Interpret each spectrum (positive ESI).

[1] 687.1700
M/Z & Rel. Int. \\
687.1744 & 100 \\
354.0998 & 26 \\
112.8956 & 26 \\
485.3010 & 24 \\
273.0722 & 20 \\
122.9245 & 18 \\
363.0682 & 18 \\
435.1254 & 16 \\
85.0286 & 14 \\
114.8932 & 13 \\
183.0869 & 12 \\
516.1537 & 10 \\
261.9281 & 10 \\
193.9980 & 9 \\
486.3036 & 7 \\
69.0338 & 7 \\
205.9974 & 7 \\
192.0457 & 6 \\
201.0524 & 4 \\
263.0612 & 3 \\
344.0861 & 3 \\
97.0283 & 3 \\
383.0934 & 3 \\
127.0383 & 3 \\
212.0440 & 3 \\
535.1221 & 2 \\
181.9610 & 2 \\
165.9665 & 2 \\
Fragments with one fitting formula: 85.0286 C4H5O2+. It comes off at 0.3 min.

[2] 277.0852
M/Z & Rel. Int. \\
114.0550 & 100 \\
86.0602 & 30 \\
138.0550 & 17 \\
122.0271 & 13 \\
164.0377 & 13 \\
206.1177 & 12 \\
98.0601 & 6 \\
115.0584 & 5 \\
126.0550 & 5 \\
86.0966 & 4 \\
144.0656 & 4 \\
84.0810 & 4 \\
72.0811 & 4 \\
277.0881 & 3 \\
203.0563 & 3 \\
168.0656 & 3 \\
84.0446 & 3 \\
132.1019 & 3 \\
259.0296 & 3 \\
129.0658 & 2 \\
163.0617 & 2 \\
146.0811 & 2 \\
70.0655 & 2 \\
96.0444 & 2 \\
Ion C10H17N2O5S+, likely [M+H]+ of C10H16N2O5S; structure open. It comes off at 0.4 min.
Peak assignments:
277.0881 = C10H17N2O5S+ (precursor)
164.0377 = C5H10NO3S+ loss of C5H7NO2
138.0550 = C7H8NO2+ loss of C3H9NO3S
126.0550 = C6H8NO2+ loss of C4H9NO3S
122.0271 = C3H8NO2S+ loss of C7H9NO3
114.0550 = C5H8NO2+ loss of C5H9NO3S
98.0601 = C5H8NO+ loss of C5H9NO4S
86.0602 = C4H8NO+ loss of C6H9NO4S

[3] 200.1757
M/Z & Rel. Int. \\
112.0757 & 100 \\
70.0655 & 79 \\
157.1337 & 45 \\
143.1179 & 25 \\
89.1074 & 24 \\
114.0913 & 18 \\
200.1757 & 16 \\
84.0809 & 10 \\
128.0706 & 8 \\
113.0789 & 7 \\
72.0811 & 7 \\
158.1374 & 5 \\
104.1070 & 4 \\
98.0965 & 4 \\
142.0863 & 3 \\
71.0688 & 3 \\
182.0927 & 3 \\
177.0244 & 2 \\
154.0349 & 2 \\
Ion C10H22N3O+, likely [M+H]+ of C10H21N3O; structure open. It comes off at 0.4 min.
Peak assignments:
200.1757 = C10H22N3O+ (precursor)
157.1337 = C8H17N2O+ loss of C2H5N
143.1179 = C7H15N2O+ loss of C3H7N
114.0913 = C6H12NO+ loss of C4H10N2
112.0757 = C6H10NO+ loss of C4H12N2
104.1070 = C5H14NO+ loss of C5H8N2
89.1074 = C4H13N2+ loss of C6H9NO
84.0809 = C5H10N+ loss of C5H12N2O
72.0811 = C4H10N+ loss of C6H12N2O
70.0655 = C4H8N+ loss of C6H14N2O

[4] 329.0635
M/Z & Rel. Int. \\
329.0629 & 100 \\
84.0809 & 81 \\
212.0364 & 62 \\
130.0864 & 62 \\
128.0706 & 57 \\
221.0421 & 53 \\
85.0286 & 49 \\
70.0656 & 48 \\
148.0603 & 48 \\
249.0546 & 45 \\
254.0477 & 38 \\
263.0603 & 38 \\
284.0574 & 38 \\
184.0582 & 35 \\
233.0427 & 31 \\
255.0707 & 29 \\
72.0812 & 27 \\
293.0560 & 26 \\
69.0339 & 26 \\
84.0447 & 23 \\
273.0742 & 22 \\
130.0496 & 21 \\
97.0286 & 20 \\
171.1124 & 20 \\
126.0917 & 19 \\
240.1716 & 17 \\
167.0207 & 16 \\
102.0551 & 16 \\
Fragments with one fitting formula: 130.0496 C5H8NO3+, 126.0917 C7H12NO+, 102.0551 C4H8NO2+, 85.0286 C4H5O2+, 84.0809 C5H10N+, 84.0447 C4H6NO+, 72.0812 C4H10N+, 70.0656 C4H8N+, 69.0339 C4H5O+. Commonly read as 84.0809 (lysine or pipecolate immonium), 84.0447 (glutamate or glutamine fragment), 70.0656 (proline immonium), though other structures fit. It comes off at 0.3 min.

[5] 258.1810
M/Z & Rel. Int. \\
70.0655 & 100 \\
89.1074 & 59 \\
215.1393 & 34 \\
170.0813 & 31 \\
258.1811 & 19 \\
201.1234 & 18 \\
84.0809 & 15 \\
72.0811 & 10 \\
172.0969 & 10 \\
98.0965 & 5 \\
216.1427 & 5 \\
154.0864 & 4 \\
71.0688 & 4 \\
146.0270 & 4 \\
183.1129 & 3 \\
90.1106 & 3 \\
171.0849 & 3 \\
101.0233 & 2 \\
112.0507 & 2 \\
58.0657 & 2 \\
Ion formula probably C12H24N3O3+. It comes off at 0.4 min.
Peak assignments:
258.1811 = C12H24N3O3+ (precursor)
215.1393 = C10H19N2O3+ loss of C2H5N
201.1234 = C9H17N2O3+ loss of C3H7N
172.0969 = C8H14NO3+ loss of C4H10N2
170.0813 = C8H12NO3+ loss of C4H12N2
154.0864 = C8H12NO2+ loss of C4H12N2O
98.0965 = C6H12N+ loss of C6H12N2O3
89.1074 = C4H13N2+ loss of C8H11NO3
84.0809 = C5H10N+ loss of C7H14N2O3
72.0811 = C4H10N+ loss of C8H14N2O3
70.0655 = C4H8N+ loss of C8H16N2O3

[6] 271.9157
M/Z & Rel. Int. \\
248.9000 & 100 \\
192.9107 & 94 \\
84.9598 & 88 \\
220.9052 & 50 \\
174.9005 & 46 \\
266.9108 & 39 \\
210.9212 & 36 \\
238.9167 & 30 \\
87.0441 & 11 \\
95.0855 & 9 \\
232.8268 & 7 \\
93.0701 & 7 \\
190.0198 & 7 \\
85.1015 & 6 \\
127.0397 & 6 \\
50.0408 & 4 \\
Reads as inorganic or metal-containing ion. It comes off at 0.2 min.

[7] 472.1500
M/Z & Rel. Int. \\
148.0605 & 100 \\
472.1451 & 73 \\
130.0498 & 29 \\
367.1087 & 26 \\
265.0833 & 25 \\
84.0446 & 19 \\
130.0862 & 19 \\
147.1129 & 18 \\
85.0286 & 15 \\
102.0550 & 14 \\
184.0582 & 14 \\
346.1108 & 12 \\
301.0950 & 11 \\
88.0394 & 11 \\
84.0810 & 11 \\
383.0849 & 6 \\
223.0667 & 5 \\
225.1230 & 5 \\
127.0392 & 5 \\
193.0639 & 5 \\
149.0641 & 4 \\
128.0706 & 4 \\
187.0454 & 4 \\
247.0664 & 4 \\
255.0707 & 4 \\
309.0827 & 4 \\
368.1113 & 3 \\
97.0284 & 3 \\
Fragments with one fitting formula: 130.0498 C5H8NO3+, 102.0550 C4H8NO2+, 88.0394 C3H6NO2+, 85.0286 C4H5O2+, 84.0810 C5H10N+, 84.0446 C4H6NO+. Commonly read as 84.0446 (glutamate or glutamine fragment), though other structures fit. It comes off at 0.3 min.

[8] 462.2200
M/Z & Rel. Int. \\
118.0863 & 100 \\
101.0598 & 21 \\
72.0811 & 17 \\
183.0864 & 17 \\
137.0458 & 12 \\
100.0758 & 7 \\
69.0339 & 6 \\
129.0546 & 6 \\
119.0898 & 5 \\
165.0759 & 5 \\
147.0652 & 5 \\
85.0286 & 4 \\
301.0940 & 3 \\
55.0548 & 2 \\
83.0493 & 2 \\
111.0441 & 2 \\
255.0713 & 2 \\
Ion formula probably C18H32N5O9+. A better scan would help confirm this. It comes off at 0.3 min.
Peak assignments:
165.0759 = C6H13O5+
147.0652 = C6H11O4+
137.0458 = C5H5N4O+
129.0546 = C6H9O3+
118.0863 = C5H12NO2+
101.0598 = C5H9O2+
100.0758 = C5H10NO+
72.0811 = C4H10N+
69.0339 = C4H5O+

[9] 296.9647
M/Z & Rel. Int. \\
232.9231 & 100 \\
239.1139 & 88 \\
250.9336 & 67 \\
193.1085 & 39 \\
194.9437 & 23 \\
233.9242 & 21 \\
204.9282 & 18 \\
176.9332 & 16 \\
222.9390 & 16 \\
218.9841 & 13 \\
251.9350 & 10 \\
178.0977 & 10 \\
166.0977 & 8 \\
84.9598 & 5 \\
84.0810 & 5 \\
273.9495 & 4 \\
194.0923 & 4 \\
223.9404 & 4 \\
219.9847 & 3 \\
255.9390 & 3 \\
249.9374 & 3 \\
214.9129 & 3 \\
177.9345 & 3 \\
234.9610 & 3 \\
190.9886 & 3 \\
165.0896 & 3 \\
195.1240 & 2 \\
Reads as inorganic or metal-containing ion. It comes off at 0.2 min.

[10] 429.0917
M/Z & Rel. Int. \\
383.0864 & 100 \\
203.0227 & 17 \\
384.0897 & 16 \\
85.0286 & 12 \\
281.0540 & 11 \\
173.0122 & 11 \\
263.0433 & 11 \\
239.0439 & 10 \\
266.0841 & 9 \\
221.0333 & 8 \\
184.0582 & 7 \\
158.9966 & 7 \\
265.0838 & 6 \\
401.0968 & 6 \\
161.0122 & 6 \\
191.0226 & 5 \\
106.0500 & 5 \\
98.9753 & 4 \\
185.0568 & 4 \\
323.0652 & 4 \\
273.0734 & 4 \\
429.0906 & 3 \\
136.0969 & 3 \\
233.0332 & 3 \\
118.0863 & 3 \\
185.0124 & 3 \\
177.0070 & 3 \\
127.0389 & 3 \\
Neutral losses: CH2O2 to 383.0864. Fragments with one fitting formula: 85.0286 C4H5O2+. It comes off at 0.3 min.

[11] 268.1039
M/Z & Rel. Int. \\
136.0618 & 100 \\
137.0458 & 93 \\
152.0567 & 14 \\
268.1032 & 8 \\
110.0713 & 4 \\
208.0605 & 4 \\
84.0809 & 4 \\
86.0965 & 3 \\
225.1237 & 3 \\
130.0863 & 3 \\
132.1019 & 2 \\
[M+H]+ of C10H13N5O4, probably Adenosine, Nc1ncnc2c1ncn2C1OC(CO)C(O)C1O. It comes off at 0.4 min.
Peak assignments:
268.1032 = C10H14N5O4+ (precursor)
152.0567 = C5H6N5O+ loss of C5H8O3
137.0458 = C5H5N4O+ loss of C5H9NO3
136.0618 = C5H6N5+ protonated adenine
110.0713 = C5H8N3+ loss of C5H6N2O4
Possible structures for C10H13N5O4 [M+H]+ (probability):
Adenosine, Nc1ncnc2c1ncn2C1OC(CO)C(O)C1O: 0.79
not listed: 0.21

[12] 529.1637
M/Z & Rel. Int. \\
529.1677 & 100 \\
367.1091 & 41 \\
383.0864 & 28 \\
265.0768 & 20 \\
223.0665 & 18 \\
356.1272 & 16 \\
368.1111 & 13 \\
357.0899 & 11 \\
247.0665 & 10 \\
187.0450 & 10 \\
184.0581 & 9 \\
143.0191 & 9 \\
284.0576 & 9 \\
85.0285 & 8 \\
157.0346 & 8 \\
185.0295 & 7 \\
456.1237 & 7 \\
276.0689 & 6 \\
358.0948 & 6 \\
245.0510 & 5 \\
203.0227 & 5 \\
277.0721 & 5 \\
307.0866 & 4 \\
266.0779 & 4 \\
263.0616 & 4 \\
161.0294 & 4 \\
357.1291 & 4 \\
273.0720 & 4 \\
Neutral losses: C6H10O5 to 367.1091. Fragments with one fitting formula: 85.0285 C4H5O2+. It comes off at 0.3 min.

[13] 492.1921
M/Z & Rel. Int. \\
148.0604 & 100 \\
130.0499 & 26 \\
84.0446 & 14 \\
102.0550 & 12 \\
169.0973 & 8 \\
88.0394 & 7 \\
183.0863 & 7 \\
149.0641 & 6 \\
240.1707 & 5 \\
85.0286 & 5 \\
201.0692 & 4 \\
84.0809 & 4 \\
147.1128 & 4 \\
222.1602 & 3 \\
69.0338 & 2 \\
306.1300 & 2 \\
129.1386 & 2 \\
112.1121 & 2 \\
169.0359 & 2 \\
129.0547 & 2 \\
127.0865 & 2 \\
Fragments with one fitting formula: 130.0499 C5H8NO3+, 102.0550 C4H8NO2+, 88.0394 C3H6NO2+, 84.0446 C4H6NO+. It comes off at 0.3 min.

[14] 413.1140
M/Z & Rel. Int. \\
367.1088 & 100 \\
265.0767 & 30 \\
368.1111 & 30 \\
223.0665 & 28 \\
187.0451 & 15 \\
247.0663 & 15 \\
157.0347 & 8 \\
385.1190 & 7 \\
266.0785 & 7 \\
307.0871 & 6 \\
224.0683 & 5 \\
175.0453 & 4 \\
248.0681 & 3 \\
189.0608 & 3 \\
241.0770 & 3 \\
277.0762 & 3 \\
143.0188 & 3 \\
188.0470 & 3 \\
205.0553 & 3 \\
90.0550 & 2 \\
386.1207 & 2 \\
Neutral losses: CH2O2 to 367.1088. Ranked ion formulas (unconfirmed): C19H20F3N2O3S+ 0.10. It comes off at 0.3 min.

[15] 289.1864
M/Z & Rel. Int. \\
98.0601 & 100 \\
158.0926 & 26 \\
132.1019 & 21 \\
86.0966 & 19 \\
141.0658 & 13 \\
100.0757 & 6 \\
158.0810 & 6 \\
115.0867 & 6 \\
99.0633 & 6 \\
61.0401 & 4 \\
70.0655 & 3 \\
Ion C12H25N4O4+, likely [M+H]+ of C12H24N4O4; structure open. It comes off at 0.4 min.
Peak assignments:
158.0926 = C6H12N3O2+ loss of C6H13NO2
158.0810 = C7H12NO3+ loss of C5H13N3O
141.0658 = C6H9N2O2+ loss of C6H16N2O2
132.1019 = C6H14NO2+ loss of C6H11N3O2
115.0867 = C5H11N2O+ loss of C7H14N2O3
100.0757 = C5H10NO+ loss of C7H15N3O3
98.0601 = C5H8NO+ loss of C7H17N3O3
86.0966 = C5H12N+

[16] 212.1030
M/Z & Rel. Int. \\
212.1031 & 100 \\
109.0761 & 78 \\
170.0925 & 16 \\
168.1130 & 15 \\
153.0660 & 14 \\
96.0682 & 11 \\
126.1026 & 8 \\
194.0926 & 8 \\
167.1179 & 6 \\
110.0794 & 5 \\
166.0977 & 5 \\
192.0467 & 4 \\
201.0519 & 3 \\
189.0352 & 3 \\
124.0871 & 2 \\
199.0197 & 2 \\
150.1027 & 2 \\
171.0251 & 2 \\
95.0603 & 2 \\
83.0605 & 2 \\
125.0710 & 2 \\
[M+H]+ of C9H13N3O3; best candidate, uncertain: N-Acetyl-3-methylhistidine, CC(=O)NC(Cc1cncn1C)C(=O)O. It comes off at 0.3 min.
Peak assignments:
212.1031 = C9H14N3O3+ (precursor)
194.0926 = C9H12N3O2+ loss of H2O
170.0925 = C7H12N3O2+ loss of C2H2O
168.1130 = C8H14N3O+ loss of CO2
166.0977 = C8H12N3O+ loss of CH2O2
153.0660 = C7H9N2O2+ loss of C2H5NO
126.1026 = C6H12N3+ loss of C3H2O3
109.0761 = C6H9N2+ loss of C3H5NO3
Possible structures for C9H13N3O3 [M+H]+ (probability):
N-Acetyl-3-methylhistidine, CC(=O)NC(Cc1cncn1C)C(=O)O: 0.70
N-Acetyl-1-methyl-histidine, CC(=O)NC(Cc1cn(C)cn1)C(=O)O: 0.07
not listed: 0.23

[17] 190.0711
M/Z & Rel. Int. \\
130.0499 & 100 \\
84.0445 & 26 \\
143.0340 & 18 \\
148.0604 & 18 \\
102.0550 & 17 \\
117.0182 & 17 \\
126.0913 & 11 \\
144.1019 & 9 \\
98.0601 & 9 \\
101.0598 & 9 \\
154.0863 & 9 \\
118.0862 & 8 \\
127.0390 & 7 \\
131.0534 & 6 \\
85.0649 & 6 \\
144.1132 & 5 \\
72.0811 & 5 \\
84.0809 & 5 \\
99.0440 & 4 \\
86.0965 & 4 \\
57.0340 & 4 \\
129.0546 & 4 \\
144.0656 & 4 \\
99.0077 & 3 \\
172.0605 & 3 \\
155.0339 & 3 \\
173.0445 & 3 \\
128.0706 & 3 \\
[M+H]+ of C7H11NO5, probably N-acetyl-dl-glutamic acid, CC(=O)NC(CCC(=O)O)C(=O)O. It comes off at 0.4 min.
Peak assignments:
148.0604 = C5H10NO4+ loss of C2H2O
143.0340 = C6H7O4+ loss of CH5NO
130.0499 = C5H8NO3+ from *CC(NC(C)=O)C(=O)O
127.0390 = C6H7O3+ loss of CH5NO2
118.0862 = C5H12NO2+ loss of C2O3
117.0182 = C4H5O4+ loss of C3H7NO
102.0550 = C4H8NO2+ loss of C3H4O3
101.0598 = C5H9O2+ loss of C2H3NO3
99.0440 = C5H7O2+ loss of C2H5NO3
98.0601 = C5H8NO+ loss of C2H4O4
85.0649 = C5H9O+ loss of C2H3NO4
84.0809 = C5H10N+ loss of C2H2O5
84.0445 = C4H6NO+ loss of C3H6O4
72.0811 = C4H10N+ loss of C3H2O5
57.0340 = C3H5O+ loss of C4H7NO4
Possible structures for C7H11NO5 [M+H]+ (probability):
N-acetyl-dl-glutamic acid, CC(=O)NC(CCC(=O)O)C(=O)O: 0.80
not listed: 0.20

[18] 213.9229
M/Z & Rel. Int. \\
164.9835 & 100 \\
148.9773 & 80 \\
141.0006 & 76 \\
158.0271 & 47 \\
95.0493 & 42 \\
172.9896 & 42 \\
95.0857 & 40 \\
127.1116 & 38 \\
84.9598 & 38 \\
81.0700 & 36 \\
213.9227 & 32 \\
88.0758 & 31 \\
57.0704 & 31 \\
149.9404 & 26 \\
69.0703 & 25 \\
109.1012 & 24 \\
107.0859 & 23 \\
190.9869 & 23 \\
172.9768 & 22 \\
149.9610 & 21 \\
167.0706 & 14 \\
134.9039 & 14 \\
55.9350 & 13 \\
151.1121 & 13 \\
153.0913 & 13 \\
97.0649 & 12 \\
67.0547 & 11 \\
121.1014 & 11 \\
Unknown. It comes off at 0.1 min.

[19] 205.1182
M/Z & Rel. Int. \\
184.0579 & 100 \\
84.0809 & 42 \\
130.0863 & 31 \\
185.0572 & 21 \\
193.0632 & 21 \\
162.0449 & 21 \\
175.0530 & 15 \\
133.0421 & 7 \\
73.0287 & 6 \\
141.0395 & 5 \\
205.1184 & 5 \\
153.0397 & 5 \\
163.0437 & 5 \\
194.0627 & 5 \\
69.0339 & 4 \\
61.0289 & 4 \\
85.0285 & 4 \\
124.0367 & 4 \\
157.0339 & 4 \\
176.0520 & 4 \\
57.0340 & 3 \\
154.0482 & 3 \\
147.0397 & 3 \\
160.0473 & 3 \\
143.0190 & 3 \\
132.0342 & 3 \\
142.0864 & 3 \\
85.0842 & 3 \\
Ion formula probably C8H17N2O4+. Much of the strong signal is not assigned to this ion. It comes off at 0.2 min.

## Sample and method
Organism: Rattus norvegicus
Mass spectrometer: Q Exactive
Material: feces
Project: ONR RatStudy
Tags: Sleep Deprivation
MassIVE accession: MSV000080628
